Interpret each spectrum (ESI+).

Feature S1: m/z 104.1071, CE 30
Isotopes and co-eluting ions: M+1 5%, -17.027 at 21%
**> 50 %** 104.1071 [C5H14NO+ precursor]
**15–50 %** 60.0811 [C3H10N+ protonated trimethylamine] 62.9293
**≤ 4 %** 58.0654 [C3H8N+ dimethyliminium]
Call: [M]+ of C5H14NO, probably Choline, C[N+](C)(C)CCO. Class: Organonitrogen compounds. Confidence 0.81. Retention time: 268 s.
Ranked candidates for C5H14NO [M]+: Choline, C[N+](C)(C)CCO (0.81) | none of these (0.19)

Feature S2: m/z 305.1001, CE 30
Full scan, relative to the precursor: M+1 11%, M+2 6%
**> 50 %** 305.1001 [C14H18NaO6+ precursor]
**4–15 %** 95.0856 [C7H11+] 121.1012 [C9H13+]
**≤ 4 %** 51.0797 69.0335 [C4H5O+] 69.0698 [C5H9+] 81.0697 [C6H9+] 93.0703 [C7H9+] 107.0856 [C8H11+] 109.1012 [C8H13+] 123.1170 [C9H15+] 125.0963 [C8H13O+] 143.1073 [C8H15O2+] 164.0703 167.1073 [C10H15O2+]
Call: Ion C14H18NaO6+, likely [M+Na]+ of C14H18O6; structure open. A better scan would help confirm this. Confidence 0.72. Retention time: 268 s.

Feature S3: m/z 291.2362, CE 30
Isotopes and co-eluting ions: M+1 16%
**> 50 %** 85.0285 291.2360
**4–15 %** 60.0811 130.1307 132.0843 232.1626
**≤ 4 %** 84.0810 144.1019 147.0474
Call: Losses from the precursor: C3H9N to 232.1626. Fragments with one fitting formula: 85.0285 C4H5O2+, 60.0811 C3H10N+. Often a marker: 85.0285 (the acylcarnitine marker); isomers are possible. Formula: undetermined. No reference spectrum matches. Retention time: 268 s.

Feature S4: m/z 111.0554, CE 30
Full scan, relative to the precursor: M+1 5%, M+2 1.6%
**> 50 %** 111.0554 [C5H7N2O+ precursor]
**15–50 %** 82.0527 83.0605 [C4H7N2+ (CO lost)]
**4–15 %** 70.0651
**≤ 4 %** 56.0499 68.0495 69.0447 84.0448 84.0811 94.0291 96.0684
Call: [M+H]+ of C5H6N2O, probably Imidazole-4-acetaldehyde, O=CCc1c[nH]cn1. Class: Azoles. Confidence 0.73. Retention time: 267 s.
Ranked candidates for C5H6N2O [M+H]+: Imidazole-4-acetaldehyde, O=CCc1c[nH]cn1 (0.73) | none of these (0.27)

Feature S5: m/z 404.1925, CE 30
**> 50 %** 151.0755 [C9H11O2+] 207.1382 [C13H19O2+]
**15–50 %** 147.0805 [C10H11O+] 163.1119 [C11H15O+] 189.1276 [C13H17O+] 369.1908
**4–15 %** 70.0653 85.0286 [C4H5O2+] 99.0439 [C5H7O2+] 109.0649 [C7H9O+] 112.0759 131.0858 [C10H11+] 133.1013 [C10H13+] 140.0708 158.0813 [C7H12NO3+] 161.0962 [C11H13O+] 171.1171 [C13H15+] 179.1069 [C11H15O2+] 189.0921 [C12H13O2+] 207.1019 [C12H15O3+] 225.1126 [C12H17O4+]
**≤ 4 %** 127.0394
Call: Ion C18H30NO9+, likely [M+NH4]+ of C18H26O9; structure open. Confidence 0.87. The spectrum may be mixed. Retention time: 263 s.

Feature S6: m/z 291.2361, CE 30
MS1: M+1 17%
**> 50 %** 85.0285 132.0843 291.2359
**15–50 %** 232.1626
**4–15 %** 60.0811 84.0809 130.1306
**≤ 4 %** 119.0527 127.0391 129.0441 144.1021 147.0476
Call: Losses from the precursor: C3H9N to 232.1626. Fragments with one fitting formula: 85.0285 C4H5O2+, 84.0809 C5H10N+, 60.0811 C3H10N+. Often a marker: 85.0285 (the acylcarnitine marker); isomers are possible. Formula: undetermined. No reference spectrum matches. Retention time: 265 s.

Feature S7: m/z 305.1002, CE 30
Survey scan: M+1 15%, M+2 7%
**> 50 %** 305.1005 [C14H18NaO6+ precursor]
**15–50 %** 69.0700 [C5H9+] 81.0699 [C6H9+] 93.0698 [C7H9+] 95.0856 [C7H11+] 107.0856 [C8H11+] 109.1015 [C8H13+] 121.1013 [C9H13+] 123.1169 [C9H15+] 139.1119 [C9H15O+] 167.1069 [C10H15O2+]
**4–15 %** 95.0494 [C6H7O+] 97.1018 [C7H13+] 99.0804 [C6H11O+] 125.0962 [C8H13O+] 135.1165 [C10H15+] 147.1172 [C11H15+] 149.1317 [C11H17+] 161.1324 164.0704 287.1359 287.2369
Call: Ion C14H18NaO6+, likely [M+Na]+ of C14H18O6; structure open. A better scan would help confirm this. Confidence 0.72. Retention time: 261 s.

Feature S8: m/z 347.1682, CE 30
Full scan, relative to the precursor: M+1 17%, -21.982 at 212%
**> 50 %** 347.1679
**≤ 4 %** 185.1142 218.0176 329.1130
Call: Composition C14H28NaO8+; not identified further. This ion alone may not settle the call. Retention time: 269 s.

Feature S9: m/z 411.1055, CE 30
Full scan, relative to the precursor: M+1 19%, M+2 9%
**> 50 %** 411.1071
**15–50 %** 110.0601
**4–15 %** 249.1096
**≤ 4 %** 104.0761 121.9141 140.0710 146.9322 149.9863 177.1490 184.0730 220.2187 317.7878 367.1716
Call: Tentative composition C20H20NaO8+. A better scan would help confirm this. Retention time: 260 s.

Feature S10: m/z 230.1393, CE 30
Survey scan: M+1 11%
**> 50 %** 184.1335 [C10H18NO2+ (CH2O2 lost)] 230.1395 [C11H20NO4+ precursor]
**15–50 %** 100.1122 [C6H14N+] 102.0551 [C4H8NO2+]
**4–15 %** 85.0285 [C4H5O2+]
**≤ 4 %** 83.0856 [C6H11+] 124.0869 130.0500 131.0339 148.0612 212.1283 216.8931
Call: Tentatively 2-(cyclohexylamino)pentanedioic acid, O=C(O)CCC(NC1CCCCC1)C(=O)O (C11H19NO4, [M+H]+). Confidence 0.61. Retention time: 262 s.
Ranked candidates for C11H19NO4 [M+H]+: 2-(cyclohexylamino)pentanedioic acid, O=C(O)CCC(NC1CCCCC1)C(=O)O (0.61) | none of these (0.39)

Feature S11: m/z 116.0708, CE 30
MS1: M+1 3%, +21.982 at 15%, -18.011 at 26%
**> 50 %** 70.0653 [C4H8N+ (CH2O2 lost)]
**15–50 %** 116.0707 [C5H10NO2+ precursor]
**4–15 %** 74.0965
Call: [M+H]+ of C5H9NO2; probably Proline, O=C(O)C1CCCN1 or a near isomer. Class: Carboxylic acids and derivatives. Confidence 0.79. Retention time: 266 s.
Ranked candidates for C5H9NO2 [M+H]+: Proline, O=C(O)C1CCCN1 (0.39) | 2-(prop-1-enylamino)acetic acid, CC=CNCC(=O)O (0.03) | none of these (0.58)

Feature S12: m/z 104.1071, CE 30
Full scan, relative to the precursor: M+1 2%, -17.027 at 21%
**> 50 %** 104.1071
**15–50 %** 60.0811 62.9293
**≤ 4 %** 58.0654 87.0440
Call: [M]+ of C5H14NO, probably Choline, C[N+](C)(C)CCO. Retention time: 260 s.

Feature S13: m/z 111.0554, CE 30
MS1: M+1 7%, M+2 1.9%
**> 50 %** 111.0554 [C5H7N2O+ precursor]
**15–50 %** 82.0527 83.0605 [C4H7N2+ (CO lost)]
**4–15 %** 70.0653
**≤ 4 %** 55.0546 56.0496 68.0496 [C4H6N+ (HNCO lost)] 69.0448 84.0446 96.0682
Call: [M+H]+ of C5H6N2O, probably Imidazole-4-acetaldehyde, O=CCc1c[nH]cn1. Class: Azoles. Confidence 0.73. Retention time: 263 s.
Ranked candidates for C5H6N2O [M+H]+: Imidazole-4-acetaldehyde, O=CCc1c[nH]cn1 (0.73) | none of these (0.27)

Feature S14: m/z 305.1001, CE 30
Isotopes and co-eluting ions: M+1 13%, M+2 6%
**> 50 %** 305.1003 [C14H18NaO6+ precursor]
**15–50 %** 121.1010 [C9H13+] 212.8009
**4–15 %** 69.0699 [C5H9+] 81.0699 [C6H9+] 93.0701 [C7H9+] 95.0858 [C7H11+] 107.0856 [C8H11+] 109.1011 [C8H13+] 123.1168 [C9H15+] 164.0707 167.1070 [C10H15O2+] 212.7761
**≤ 4 %** 109.0648 [C7H9O+] 119.0853 [C9H11+] 125.0964 [C8H13O+] 133.1007 [C10H13+] 135.1170 [C10H15+] 139.1118 [C9H15O+] 147.1167 [C11H15+] 207.0656 [C11H11O4+ (C3H7NaO2 lost)] 282.9129
Call: Ion C14H18NaO6+, likely [M+Na]+ of C14H18O6; structure open. A better scan would help confirm this. Confidence 0.72. Retention time: 265 s.

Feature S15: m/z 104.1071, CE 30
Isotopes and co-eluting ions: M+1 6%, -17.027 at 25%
**> 50 %** 104.1071 [C5H14NO+ precursor]
**15–50 %** 60.0811 [C3H10N+ protonated trimethylamine] 62.9293
**≤ 4 %** 58.0655 [C3H8N+ dimethyliminium] 87.0442
Call: [M]+ of C5H14NO, probably Choline, C[N+](C)(C)CCO. Class: Organonitrogen compounds. Confidence 0.81. Retention time: 264 s.
Ranked candidates for C5H14NO [M]+: Choline, C[N+](C)(C)CCO (0.81) | none of these (0.19)

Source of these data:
Organism or sample type: Arabidopsis thaliana
MS platform: Thermo Q Exactive HF hybrid Orbitrap
Method: HILIC amide, positive mode
Material: plant tissue
Dataset: Arabidopsis Nit1 knockout metabolomics
